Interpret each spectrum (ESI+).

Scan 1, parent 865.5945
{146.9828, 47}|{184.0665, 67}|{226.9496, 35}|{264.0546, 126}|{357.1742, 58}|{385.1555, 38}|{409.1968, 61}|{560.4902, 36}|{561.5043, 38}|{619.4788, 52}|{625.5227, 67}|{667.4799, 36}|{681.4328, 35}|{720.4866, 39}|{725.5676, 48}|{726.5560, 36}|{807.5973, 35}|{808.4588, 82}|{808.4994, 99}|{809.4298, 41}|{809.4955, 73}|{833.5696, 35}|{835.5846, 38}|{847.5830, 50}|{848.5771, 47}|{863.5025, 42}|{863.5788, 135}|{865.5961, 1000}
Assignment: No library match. No confident formula. Losses from the precursor: H2O to 847.5830, CH2O to 835.5846, CH4O to 833.5696. tR 9.4 min.

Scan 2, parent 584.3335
{104.1059, 158} [C5H14NO+]|{124.9985, 106} [C2H6O4P+]|{173.0262, 51}|{184.0739, 1000}|{400.2343, 45}|{523.2365, 46}|{525.2012, 66}|{525.2480, 51}|{566.3038, 68}
Assignment: Best ion formula, uncertain: C30H51NO8P+. Class: Glycerophospholipids. tR 5.3 min.

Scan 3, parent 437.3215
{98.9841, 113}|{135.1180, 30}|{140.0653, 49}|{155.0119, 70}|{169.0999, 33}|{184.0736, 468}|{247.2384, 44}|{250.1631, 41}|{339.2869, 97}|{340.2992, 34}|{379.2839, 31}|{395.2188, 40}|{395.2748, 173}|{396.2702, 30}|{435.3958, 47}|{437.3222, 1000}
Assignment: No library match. No confident formula. Losses from the precursor: C3H6 to 395.2748. Small ions: 135.1180 C10H15+. tR 6.7 min.

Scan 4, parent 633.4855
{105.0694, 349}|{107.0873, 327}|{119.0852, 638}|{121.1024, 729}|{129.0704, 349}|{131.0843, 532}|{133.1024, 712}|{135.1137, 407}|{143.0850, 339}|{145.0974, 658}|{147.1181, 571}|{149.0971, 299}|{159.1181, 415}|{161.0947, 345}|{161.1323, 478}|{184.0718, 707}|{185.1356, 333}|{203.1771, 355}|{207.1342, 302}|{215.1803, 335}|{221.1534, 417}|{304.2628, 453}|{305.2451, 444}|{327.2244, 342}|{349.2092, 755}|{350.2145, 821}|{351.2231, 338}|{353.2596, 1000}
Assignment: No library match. No confident formula. Small ions: 121.1024 C9H13+. tR 7.2 min.

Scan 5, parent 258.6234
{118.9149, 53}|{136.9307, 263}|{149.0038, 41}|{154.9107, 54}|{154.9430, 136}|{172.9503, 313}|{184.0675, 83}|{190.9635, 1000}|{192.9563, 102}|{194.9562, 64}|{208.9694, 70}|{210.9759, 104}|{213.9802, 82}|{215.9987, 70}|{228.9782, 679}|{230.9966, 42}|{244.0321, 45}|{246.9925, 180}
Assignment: Reads as inorganic or metal-containing ion. tR 5.6 min.

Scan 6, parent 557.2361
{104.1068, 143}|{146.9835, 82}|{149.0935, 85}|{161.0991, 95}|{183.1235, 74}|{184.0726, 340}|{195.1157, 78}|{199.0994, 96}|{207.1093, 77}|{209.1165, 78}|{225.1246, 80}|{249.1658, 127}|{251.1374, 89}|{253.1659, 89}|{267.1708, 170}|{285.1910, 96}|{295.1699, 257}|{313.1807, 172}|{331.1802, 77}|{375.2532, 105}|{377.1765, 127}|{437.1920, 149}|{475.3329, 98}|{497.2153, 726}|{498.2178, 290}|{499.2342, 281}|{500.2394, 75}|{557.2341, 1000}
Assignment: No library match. No confident formula. Losses from the precursor: C2H4O2 to 497.2153, C6H12O6 to 377.1765. Small ions: 104.1068 C5H14NO+. Possible markers: 104.1068 (choline). tR 4.9 min.

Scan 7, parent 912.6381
{146.9818, 32}|{163.9988, 22}|{206.0099, 45}|{226.9520, 33}|{264.0648, 31}|{264.2665, 29}|{279.2658, 28}|{290.0388, 25}|{308.0545, 40}|{326.0590, 58}|{365.0907, 26}|{465.2447, 29}|{469.3640, 102}|{542.4345, 21}|{542.4791, 41} [C32H64NO5+]|{574.5705, 34}|{594.4483, 26}|{609.5138, 32}|{610.5255, 24}|{663.5096, 24}|{666.4877, 44}|{717.4185, 24}|{726.5626, 26}|{777.5149, 38}|{876.5875, 23}|{909.5398, 21}|{909.5896, 23}|{912.6382, 1000} [precursor]
Assignment: Tentatively the lipid Hex2Cer 36:1;O2 (C48H91NO13, [M+Na]+). Another ion of the same compound would help confirm this. tR 8.9 min.

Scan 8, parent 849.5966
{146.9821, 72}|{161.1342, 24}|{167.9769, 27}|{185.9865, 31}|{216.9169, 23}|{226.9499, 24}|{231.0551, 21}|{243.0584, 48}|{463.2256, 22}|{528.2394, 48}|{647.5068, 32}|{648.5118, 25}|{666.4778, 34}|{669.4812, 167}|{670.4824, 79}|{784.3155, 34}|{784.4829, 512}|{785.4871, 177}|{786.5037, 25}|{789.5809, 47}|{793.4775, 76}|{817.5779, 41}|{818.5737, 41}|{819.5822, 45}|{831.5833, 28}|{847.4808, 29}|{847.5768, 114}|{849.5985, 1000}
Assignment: Best ion formula, uncertain: C46H87N2NaO8P+. Another ion of the same compound would help confirm this. tR 9.8 min.

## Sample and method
Source given for the study: animalia
Instrument: maXis
Preparation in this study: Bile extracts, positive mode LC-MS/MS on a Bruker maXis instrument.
Material: gallbladder
Method: positive mode LC-MS/MS, maXis
Dataset: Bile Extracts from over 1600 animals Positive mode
Keywords: Bile Acids, Animals, Bile Salts
Accession: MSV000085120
